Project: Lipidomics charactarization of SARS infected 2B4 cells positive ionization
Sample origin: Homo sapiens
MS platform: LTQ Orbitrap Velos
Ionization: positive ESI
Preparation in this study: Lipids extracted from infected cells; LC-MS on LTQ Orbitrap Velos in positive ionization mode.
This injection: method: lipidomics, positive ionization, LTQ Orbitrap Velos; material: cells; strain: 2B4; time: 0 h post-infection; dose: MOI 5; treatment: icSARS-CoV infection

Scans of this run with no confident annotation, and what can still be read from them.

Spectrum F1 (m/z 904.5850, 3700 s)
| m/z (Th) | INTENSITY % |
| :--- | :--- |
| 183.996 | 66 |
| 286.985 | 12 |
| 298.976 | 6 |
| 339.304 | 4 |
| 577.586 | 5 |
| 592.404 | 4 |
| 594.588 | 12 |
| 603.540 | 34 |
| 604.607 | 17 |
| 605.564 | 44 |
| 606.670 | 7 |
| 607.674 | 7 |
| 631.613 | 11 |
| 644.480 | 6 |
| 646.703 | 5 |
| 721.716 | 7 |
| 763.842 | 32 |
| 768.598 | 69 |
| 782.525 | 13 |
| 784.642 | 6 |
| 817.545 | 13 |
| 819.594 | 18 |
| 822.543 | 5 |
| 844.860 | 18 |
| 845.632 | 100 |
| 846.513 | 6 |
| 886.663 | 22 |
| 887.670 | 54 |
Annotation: Best ion formula, uncertain: C47H87NO13P+.

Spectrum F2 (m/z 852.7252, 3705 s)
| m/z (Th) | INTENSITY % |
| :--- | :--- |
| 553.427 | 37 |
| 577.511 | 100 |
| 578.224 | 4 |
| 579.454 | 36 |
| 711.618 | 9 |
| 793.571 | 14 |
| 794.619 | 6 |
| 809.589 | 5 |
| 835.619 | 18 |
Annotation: Ion formula C51H98NO8+; adduct and structure open. A better scan would help confirm this.

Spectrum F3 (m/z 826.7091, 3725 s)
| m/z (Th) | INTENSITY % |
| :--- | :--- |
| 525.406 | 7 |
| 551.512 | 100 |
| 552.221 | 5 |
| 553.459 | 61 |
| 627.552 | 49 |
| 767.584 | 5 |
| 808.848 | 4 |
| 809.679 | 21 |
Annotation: Ion formula C49H96NO8+; adduct and structure open. A better scan would help confirm this.

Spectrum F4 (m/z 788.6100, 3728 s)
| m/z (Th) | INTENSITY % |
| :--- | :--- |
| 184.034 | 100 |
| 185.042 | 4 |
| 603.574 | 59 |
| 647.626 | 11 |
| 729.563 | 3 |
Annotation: Best ion formula, uncertain: C44H87NO8P+. A better scan would help confirm this.

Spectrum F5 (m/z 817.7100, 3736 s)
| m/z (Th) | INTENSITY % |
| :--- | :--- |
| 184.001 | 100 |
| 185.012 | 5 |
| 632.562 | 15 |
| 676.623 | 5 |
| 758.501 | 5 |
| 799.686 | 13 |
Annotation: Ion formula C47H98N2O6P+; adduct and structure open. A better scan would help confirm this.

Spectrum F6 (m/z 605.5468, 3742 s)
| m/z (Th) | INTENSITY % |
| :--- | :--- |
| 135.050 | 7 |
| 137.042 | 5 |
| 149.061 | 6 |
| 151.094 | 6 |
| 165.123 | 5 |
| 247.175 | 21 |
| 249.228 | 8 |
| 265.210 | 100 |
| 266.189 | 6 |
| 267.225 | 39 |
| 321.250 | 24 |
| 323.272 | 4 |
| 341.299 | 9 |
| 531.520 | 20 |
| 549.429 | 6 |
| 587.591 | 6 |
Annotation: Best ion formula, uncertain: C39H73O4+. A better scan would help confirm this.

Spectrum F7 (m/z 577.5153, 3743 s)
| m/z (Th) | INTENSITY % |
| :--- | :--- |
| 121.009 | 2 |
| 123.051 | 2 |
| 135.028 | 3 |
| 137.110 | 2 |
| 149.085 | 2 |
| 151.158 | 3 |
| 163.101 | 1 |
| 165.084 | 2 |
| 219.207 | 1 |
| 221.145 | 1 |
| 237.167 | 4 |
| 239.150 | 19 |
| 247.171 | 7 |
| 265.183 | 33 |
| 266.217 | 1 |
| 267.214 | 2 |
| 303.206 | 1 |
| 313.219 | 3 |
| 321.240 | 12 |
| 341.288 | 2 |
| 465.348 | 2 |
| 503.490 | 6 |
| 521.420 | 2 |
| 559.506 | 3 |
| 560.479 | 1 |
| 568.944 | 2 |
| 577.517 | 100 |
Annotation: Ion formula C37H69O4+; adduct and structure open. A better scan would help confirm this.

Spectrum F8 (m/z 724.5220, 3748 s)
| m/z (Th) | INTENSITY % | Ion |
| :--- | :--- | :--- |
| 361.271 | 29 | C23H37O3+ |
| 364.251 | 100 |  |
| 600.539 | 7 |  |
| 681.505 | 5 |  |
| 706.566 | 16 |  |
Annotation: Best ion formula, uncertain: C41H75NO7P+. Confidence 0.83.

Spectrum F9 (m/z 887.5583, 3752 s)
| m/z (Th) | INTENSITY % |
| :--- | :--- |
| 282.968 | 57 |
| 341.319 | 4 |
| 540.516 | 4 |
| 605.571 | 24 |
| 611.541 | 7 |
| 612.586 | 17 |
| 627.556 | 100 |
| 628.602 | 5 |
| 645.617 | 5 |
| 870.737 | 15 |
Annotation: Best ion formula, uncertain: C47H84O13P+. A better scan would help confirm this.

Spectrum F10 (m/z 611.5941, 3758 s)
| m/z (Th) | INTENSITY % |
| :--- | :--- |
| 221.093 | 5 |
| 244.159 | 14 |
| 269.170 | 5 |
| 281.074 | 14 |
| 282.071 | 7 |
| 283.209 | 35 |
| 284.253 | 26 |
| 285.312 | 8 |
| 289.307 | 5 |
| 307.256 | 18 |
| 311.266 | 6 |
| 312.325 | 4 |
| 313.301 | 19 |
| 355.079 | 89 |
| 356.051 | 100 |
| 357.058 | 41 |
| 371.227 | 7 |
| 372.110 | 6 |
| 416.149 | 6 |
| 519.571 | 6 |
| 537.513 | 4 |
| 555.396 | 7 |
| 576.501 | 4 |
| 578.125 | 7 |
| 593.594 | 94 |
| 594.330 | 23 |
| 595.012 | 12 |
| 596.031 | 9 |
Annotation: Best ion formula, uncertain: C39H79O4+. A better scan would help confirm this. Much of the strong signal is not assigned to this ion.

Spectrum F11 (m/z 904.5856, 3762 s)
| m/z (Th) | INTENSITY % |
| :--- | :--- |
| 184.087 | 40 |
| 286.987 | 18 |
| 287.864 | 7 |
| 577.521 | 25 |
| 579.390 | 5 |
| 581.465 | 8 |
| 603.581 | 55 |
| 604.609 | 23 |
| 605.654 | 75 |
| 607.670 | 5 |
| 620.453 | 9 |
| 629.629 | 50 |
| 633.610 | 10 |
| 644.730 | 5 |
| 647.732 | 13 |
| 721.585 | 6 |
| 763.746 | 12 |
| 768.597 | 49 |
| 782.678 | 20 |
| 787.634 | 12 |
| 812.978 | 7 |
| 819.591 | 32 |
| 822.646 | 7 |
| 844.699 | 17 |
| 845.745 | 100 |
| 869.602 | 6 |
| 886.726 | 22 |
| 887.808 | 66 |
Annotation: Best ion formula, uncertain: C47H87NO13P+.

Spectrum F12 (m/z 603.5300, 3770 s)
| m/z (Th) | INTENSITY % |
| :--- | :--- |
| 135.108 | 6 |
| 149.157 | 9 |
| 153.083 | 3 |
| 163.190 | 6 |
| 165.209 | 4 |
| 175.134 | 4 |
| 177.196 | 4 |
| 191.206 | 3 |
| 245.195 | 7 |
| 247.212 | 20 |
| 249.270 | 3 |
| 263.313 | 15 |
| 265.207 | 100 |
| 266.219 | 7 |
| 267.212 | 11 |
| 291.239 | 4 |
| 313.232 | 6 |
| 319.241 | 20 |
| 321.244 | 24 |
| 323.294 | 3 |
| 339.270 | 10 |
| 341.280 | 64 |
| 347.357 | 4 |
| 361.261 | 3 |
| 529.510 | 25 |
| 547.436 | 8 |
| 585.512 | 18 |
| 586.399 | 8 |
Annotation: Best ion formula, uncertain: C39H71O4+. A better scan would help confirm this.

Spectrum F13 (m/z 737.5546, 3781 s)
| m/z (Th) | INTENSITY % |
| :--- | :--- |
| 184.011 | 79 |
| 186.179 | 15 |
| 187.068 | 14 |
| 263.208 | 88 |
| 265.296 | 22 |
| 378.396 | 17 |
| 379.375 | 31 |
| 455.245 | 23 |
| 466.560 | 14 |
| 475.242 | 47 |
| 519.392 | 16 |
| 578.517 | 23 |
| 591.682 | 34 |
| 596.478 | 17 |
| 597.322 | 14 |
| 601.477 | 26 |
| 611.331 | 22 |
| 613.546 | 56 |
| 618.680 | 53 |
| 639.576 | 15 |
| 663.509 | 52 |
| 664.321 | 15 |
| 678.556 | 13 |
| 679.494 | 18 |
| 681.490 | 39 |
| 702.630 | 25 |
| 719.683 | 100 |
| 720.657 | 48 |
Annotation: Best ion formula, uncertain: C42H78N2O6P+. A better scan would help confirm this.

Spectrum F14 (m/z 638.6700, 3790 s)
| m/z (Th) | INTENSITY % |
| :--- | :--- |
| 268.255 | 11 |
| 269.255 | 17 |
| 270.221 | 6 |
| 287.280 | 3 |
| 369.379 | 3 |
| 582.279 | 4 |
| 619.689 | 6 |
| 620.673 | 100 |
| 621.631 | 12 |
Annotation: Likely inorganic or metal-containing ion. A better scan would help confirm this. Confidence 0.75.

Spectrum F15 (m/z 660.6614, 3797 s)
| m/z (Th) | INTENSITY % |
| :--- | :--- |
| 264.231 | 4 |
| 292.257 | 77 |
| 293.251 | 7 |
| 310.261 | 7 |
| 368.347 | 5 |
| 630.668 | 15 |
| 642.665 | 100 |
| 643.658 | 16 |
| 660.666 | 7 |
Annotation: Ion formula C44H86NO2+; adduct and structure open. A better scan would help confirm this. Much of the strong signal is not assigned to this ion.

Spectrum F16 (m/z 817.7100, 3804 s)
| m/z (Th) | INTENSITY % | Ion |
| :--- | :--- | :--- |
| 184.000 | 100 | C3H7NO6P+ |
| 184.997 | 7 |  |
| 632.580 | 24 |  |
| 676.689 | 19 |  |
| 703.535 | 5 |  |
| 758.587 | 9 |  |
| 759.516 | 14 |  |
| 799.726 | 14 |  |
| 800.654 | 16 |  |
| 801.579 | 5 |  |
Annotation: Ion C47H98N2O6P+, likely [M+H]+ of C47H97N2O6P; structure open. A better scan would help confirm this. Confidence 0.85.

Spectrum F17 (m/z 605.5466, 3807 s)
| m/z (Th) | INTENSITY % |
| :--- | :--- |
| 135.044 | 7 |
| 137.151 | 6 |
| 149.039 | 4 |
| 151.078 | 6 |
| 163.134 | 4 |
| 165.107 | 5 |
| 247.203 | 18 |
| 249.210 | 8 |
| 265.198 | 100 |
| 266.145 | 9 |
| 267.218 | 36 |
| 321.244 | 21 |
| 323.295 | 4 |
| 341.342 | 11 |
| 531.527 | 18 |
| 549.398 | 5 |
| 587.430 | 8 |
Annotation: Best ion formula, uncertain: C39H73O4+.

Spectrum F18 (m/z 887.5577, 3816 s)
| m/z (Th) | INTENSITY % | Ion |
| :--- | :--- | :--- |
| 282.955 | 49 |  |
| 341.319 | 3 |  |
| 343.299 | 3 |  |
| 605.544 | 20 |  |
| 627.549 | 100 | C45H71O+ |
| 645.554 | 4 |  |
| 869.630 | 5 |  |
Annotation: Ion C47H84O13P+, likely [M+H]+ of C47H83O13P; structure open. A better scan would help confirm this. Confidence 0.74.

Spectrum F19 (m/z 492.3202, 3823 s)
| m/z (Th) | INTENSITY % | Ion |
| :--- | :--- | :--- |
| 419.199 | 5 |  |
| 435.263 | 6 | C25H40O4P+ |
| 436.227 | 16 |  |
| 474.263 | 23 |  |
| 475.294 | 100 | C28H44O4P+ |
| 483.587 | 10 |  |
Annotation: Best ion formula, uncertain: C28H47NO4P+. Another ion of the same compound would help confirm this. Confidence 0.59.
